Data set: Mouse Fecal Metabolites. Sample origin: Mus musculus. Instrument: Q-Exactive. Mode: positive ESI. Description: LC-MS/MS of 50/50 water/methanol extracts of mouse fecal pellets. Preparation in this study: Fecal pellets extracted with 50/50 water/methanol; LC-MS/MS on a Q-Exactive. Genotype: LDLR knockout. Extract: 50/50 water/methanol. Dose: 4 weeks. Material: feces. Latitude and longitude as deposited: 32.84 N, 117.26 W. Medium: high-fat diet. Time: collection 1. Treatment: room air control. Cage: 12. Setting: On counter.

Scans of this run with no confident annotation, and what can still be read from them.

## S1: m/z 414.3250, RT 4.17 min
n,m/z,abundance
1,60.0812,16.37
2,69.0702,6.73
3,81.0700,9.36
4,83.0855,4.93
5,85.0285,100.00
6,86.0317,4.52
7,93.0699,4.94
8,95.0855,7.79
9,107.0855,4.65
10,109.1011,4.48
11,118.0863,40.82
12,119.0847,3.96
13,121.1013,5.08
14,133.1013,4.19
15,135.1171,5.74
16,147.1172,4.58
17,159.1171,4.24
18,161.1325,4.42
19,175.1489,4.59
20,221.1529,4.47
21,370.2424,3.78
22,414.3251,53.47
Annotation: Fragments with one fitting formula: 135.1171 C10H15+, 121.1013 C9H13+, 118.0863 C5H12NO2+, 95.0855 C7H11+, 85.0285 C4H5O2+, 81.0700 C6H9+, 69.0702 C5H9+, 60.0812 C3H10N+. Commonly read as 85.0285 (the acylcarnitine marker), though other structures fit.

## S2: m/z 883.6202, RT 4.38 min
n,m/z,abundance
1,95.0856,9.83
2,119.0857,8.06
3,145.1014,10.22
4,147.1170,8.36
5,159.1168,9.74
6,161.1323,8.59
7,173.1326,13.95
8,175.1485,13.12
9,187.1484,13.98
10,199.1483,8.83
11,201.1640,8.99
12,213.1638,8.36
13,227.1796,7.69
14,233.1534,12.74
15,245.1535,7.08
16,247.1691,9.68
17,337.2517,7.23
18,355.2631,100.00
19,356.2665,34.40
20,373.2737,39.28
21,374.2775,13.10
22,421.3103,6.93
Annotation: Fragments with one fitting formula: 173.1326 C13H17+, 161.1323 C12H17+, 159.1168 C12H15+, 147.1170 C11H15+, 145.1014 C11H13+, 119.0857 C9H11+, 95.0856 C7H11+.

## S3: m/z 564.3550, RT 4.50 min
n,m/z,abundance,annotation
1,81.0701,13.88,C6H9+
2,95.0866,10.89,C7H11+
3,121.1026,11.41,
4,123.1169,52.29,C9H15+
5,141.1274,35.42,C9H17O+
6,145.0861,22.62,C7H13O3+
7,145.1028,10.35,
8,147.1188,9.30,
9,161.1347,10.13,C9H21S+
10,213.1674,9.31,C13H25S+
11,253.1989,23.30,C16H29S+
12,271.2100,11.00,C16H31OS+
13,325.2578,11.30,C20H37OS+
14,377.3205,61.43,
15,378.3230,19.29,
16,395.3307,100.00,
17,396.3344,35.16,
18,413.3417,88.62,C25H49O2S+
19,414.3445,25.71,
20,431.3531,20.79,C25H51O3S+
21,475.2893,14.01,C28H43O4S+ loss of H11NO4
22,493.3069,10.93,
Annotation: Ion C28H54NO8S+, likely [M+NH4]+ of C28H50O8S; structure open.
Chance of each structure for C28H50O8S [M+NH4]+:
CC(CCC(C)(O)C(C)(C)OS(=O)(=O)O)C1CCC2C3C(O)CC4CC(O)CCC4(C)C3CC(O)C12C (in silico): 0.13
none of these: 0.87

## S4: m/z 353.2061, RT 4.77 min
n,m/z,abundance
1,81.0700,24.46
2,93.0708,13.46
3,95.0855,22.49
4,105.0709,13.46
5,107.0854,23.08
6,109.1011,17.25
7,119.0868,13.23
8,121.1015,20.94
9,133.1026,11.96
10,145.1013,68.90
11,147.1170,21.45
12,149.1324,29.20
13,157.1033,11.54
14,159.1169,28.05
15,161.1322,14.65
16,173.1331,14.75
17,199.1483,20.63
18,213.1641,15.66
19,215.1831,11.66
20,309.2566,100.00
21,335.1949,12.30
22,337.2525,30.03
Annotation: Neutral losses: H2O to 335.1949. Fragments with one fitting formula: 173.1331 C13H17+, 159.1169 C12H15+, 149.1324 C11H17+, 147.1170 C11H15+, 145.1013 C11H13+, 121.1015 C9H13+, 119.0868 C9H11+, 109.1011 C8H13+, 107.0854 C8H11+, 105.0709 C8H9+, 95.0855 C7H11+, 93.0708 C7H9+, 81.0700 C6H9+.

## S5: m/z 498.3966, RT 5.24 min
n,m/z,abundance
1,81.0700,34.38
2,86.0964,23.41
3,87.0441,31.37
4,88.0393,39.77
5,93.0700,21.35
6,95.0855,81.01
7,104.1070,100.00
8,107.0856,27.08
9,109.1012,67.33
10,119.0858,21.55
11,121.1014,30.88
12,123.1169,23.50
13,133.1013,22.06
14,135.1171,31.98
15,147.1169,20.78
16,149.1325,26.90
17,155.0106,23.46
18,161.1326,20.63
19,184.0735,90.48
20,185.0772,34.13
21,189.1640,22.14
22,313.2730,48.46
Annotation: Fragments with one fitting formula: 161.1326 C12H17+, 149.1325 C11H17+, 147.1169 C11H15+, 135.1171 C10H15+, 133.1013 C10H13+, 123.1169 C9H15+, 121.1014 C9H13+, 119.0858 C9H11+, 109.1012 C8H13+, 107.0856 C8H11+, 104.1070 C5H14NO+, 95.0855 C7H11+, 93.0700 C7H9+, 88.0393 C3H6NO2+, 87.0441 C4H7O2+, 86.0964 C5H12N+, 81.0700 C6H9+. Commonly read as 104.1070 (choline), though other structures fit.

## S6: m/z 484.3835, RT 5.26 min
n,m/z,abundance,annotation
1,57.0703,21.48,C4H9+
2,71.0858,26.32,C5H11+
3,85.1012,23.99,C6H13+
4,89.0597,100.00,C4H9O2+
5,95.0855,26.22,C7H11+
6,104.1070,51.37,
7,105.1104,16.49,
8,119.0857,17.80,C9H11+
9,133.0861,58.15,C6H13O3+
10,145.1015,23.03,C11H13+
11,147.1169,16.48,C11H15+
12,159.1169,21.42,C12H15+
13,161.1323,15.64,C12H17+
14,173.1325,21.94,C13H17+
15,175.1483,22.14,C13H19+
16,177.1124,15.97,C8H17O4+
17,187.1483,42.90,C14H19+
18,201.1640,22.12,C15H21+
19,219.1379,18.29,C14H19O2+
20,233.1534,18.03,C15H21O2+
21,421.3105,21.80,
22,449.3049,21.50,
Annotation: Ion formula C24H54NO8+; adduct and structure open. Class: Organooxygen compounds. This scan alone may not settle the call.

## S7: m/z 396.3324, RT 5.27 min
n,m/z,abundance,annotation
1,57.0703,20.69,C4H9+
2,69.0702,4.11,C5H9+
3,71.0858,22.80,C5H11+
4,72.0810,4.35,
5,73.0655,3.94,
6,81.0700,7.06,C6H9+
7,83.0856,4.95,C6H11+
8,85.1012,24.16,C6H13+
9,89.0597,100.00,C4H9O2+
10,90.0631,5.16,
11,95.0855,6.23,C7H11+
12,109.1014,4.59,C8H13+
13,121.1027,3.76,
14,133.0861,48.75,C6H13O3+
15,134.0910,4.16,
16,135.0806,9.19,C9H11O+
17,151.0963,3.46,
18,177.1123,8.45,C8H17O4+
19,229.2198,3.92,
20,239.1485,16.44,C10H23O6+
21,379.3044,20.58,C20H43O6+ loss of NH3
22,380.3079,6.78,
Annotation: [M+NH4]+ of C20H42O6; a weak lead is 2-[2-[2-[2-(2-decoxyethoxy)ethoxy]ethoxy]ethoxy]ethanol, CCCCCCCCCCOCCOCCOCCOCCOCCO or something close to it. Class: Organooxygen compounds.
Chance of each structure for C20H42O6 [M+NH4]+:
2-[2-[2-[2-(2-decoxyethoxy)ethoxy]ethoxy]ethoxy]ethanol, CCCCCCCCCCOCCOCCOCCOCCOCCO: 0.51
CCCCC(C)CCCCOCCOCCOCCOCCOCCO: 0.06
CCCCCCC(C)CCOCCOCCOCCOCCOCCO: 0.05
CC(C)CCCCCCCOCCOCCOCCOCCOCCO: 0.04
CCCCCC(C)CCCOCCOCCOCCOCCOCCO: 0.04
none of these: 0.30

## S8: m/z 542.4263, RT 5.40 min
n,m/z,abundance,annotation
1,57.0703,23.28,C4H9+
2,71.0858,21.20,C5H11+
3,73.0650,7.05,C4H9O+
4,85.1012,19.42,C6H13+
5,87.0440,5.02,C4H7O2+
6,89.0597,100.00,C4H9O2+
7,90.0630,4.28,
8,97.1012,3.88,
9,99.1168,3.75,
10,107.0703,3.06,
11,117.0910,4.90,C6H13O2+
12,133.0861,49.56,C6H13O3+
13,134.0894,3.31,
14,145.0857,2.41,
15,155.1789,2.92,
16,177.1123,14.44,C8H17O4+
17,199.2063,2.34,
18,243.2316,4.89,C15H31O2+
19,287.2570,3.17,
20,371.2273,3.76,
21,447.3468,4.00,
22,525.4011,4.14,C27H57O9+ loss of NH3
Annotation: [M+NH4]+ of C27H56O9; a weak lead is CCCCCCCCCCCOCCOCCOCCOCCOCCOCCOCCOCCO or something close to it. Class: Organooxygen compounds.
Chance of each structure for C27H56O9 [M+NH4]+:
CCCCCCCCCCCOCCOCCOCCOCCOCCOCCOCCOCCO: 0.60
none of these: 0.40

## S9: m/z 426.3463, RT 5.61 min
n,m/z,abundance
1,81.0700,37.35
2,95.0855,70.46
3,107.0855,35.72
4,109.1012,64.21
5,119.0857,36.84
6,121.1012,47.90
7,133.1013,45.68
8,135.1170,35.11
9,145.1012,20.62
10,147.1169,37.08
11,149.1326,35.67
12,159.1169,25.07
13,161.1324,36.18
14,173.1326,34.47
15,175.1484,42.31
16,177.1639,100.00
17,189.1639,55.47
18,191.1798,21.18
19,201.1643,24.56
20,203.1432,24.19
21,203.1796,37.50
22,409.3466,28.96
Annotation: Tentative composition C29H45O2+. What was isolated is the M+1 isotope of that ion.

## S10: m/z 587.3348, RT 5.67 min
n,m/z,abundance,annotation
1,71.0494,19.67,C4H7O+
2,81.0706,4.04,C6H9+
3,85.0768,11.82,
4,89.0598,4.92,C4H9O2+
5,91.0550,4.12,C7H7+
6,95.0857,16.93,C7H11+
7,109.1024,10.86,C8H13+
8,119.0864,6.82,C9H11+
9,120.9662,13.90,
10,121.1028,7.90,
11,145.0861,99.07,C7H13O3+
12,146.0915,10.16,
13,175.1507,9.74,
14,176.9924,100.00,C3H7NaO5P+
15,177.1657,4.08,
16,247.0341,38.16,C7H13NaO6P+
17,265.0448,17.15,C7H15NaO7P+
18,321.0704,28.08,
19,425.2505,12.07,
20,443.2540,53.08,
21,444.2639,11.46,
22,587.3311,39.40,C28H53NaO9P+ (precursor)
Annotation: Tentative composition C28H53NaO9P+.

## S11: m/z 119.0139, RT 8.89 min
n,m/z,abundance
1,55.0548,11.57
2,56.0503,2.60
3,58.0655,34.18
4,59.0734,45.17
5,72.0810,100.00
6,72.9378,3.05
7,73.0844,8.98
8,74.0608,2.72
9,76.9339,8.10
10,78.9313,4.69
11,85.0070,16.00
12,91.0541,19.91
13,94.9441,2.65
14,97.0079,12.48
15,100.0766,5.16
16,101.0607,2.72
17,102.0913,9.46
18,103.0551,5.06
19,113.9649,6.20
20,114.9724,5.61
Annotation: Unassigned.
